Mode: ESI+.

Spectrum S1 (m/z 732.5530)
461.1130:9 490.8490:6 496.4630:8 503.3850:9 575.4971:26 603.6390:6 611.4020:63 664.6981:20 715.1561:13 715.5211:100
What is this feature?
Best ion formula, uncertain: C40H79NO8P+. A better scan would help confirm this. Observed at 626 s.

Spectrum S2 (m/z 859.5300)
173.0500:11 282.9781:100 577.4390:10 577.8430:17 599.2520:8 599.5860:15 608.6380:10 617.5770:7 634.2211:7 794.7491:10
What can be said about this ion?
Best ion formula, uncertain: C43H81NaO13P+. A better scan would help confirm this. Observed at 620 s.

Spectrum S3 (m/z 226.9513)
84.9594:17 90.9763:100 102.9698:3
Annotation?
Likely inorganic or metal-containing ion. Confidence 0.65. Observed at 622 s.

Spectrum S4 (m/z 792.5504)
94.9090:6 146.9571:19 196.9480:4[C3H2O8P+] 401.3591:6 449.4030:7 452.9750:4 575.4960:8 587.5350:20[C37H72NaO3+] 609.5360:100[C38H74O3P+] 733.5080:26
Best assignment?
Best ion formula, uncertain: C43H80NNaO8P+. Another ion of the same compound would help confirm this. Confidence 0.82. Observed at 612 s.

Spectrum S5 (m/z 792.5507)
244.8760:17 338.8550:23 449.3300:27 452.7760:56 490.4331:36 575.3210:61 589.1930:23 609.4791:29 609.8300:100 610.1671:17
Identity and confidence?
Best ion formula, uncertain: C43H80NNaO8P+. Another ion of the same compound would help confirm this. Observed at 616 s.

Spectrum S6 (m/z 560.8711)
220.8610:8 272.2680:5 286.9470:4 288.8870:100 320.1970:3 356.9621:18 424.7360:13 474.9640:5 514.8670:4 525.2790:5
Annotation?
Likely inorganic or metal-containing ion. Confidence 0.65. Observed at 621 s.

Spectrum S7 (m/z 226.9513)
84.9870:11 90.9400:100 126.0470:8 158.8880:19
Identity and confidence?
Likely inorganic or metal-containing ion. Confidence 0.65. Observed at 621 s.

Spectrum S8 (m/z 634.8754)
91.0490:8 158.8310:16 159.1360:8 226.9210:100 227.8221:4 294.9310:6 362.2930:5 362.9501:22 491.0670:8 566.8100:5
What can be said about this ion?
Likely inorganic or metal-containing ion. Confidence 0.65. Observed at 621 s.

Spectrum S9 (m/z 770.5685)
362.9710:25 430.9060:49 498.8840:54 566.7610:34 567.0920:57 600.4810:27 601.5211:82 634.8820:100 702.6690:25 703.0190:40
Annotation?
Best ion formula, uncertain: C43H81NO8P+. Some main peaks are unassigned, so the spectrum may be mixed. Observed at 611 s.

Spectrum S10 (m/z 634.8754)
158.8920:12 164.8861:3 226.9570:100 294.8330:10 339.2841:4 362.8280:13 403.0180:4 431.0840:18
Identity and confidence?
Likely inorganic or metal-containing ion. Confidence 0.65. Observed at 612 s.

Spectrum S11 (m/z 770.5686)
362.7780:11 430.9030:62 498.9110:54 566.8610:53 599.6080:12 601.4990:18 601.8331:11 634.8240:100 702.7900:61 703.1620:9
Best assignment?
Best ion formula, uncertain: C43H81NO8P+. Some main peaks are unassigned, so the spectrum may be mixed. Observed at 615 s.

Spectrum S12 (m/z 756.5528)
170.0820:14 184.0430:100 587.2410:3 587.5630:56[C39H73NO2+•] 588.2210:5
Identity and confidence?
Likely formula C42H78NO8P ([M+H]+, ion C42H79NO8P+). Likely class: Glycerophospholipids. Confidence 0.79. Observed at 624 s.

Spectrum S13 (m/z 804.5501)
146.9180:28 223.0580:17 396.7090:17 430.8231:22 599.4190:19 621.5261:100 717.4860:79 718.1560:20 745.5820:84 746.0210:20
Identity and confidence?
Best ion formula, uncertain: C44H80NNaO8P+. A better scan would help confirm this. Observed at 614 s.

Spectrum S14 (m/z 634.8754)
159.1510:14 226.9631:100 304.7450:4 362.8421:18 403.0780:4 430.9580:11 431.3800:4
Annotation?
Likely inorganic or metal-containing ion. Confidence 0.65. Observed at 626 s.

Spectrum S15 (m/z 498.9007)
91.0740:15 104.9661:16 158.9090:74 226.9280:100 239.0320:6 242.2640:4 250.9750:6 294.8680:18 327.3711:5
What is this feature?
Likely inorganic or metal-containing ion. Confidence 0.65. Observed at 624 s.

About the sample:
Species: Komagataella phaffii
Acquired on: Orbitrap ID-X
Study design: Lipidomics of the yeast Komagataella phaffii by reverse-phase LC-MS/MS and MSn on an Orbitrap ID-X. The data set serves lipid annotation using MS3 fragmentation; no experimental groups are compared.
Material: yeast cells
Method: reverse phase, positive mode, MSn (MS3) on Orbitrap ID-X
Data set: Komagataella phaffii lipids RP IDX
Accession: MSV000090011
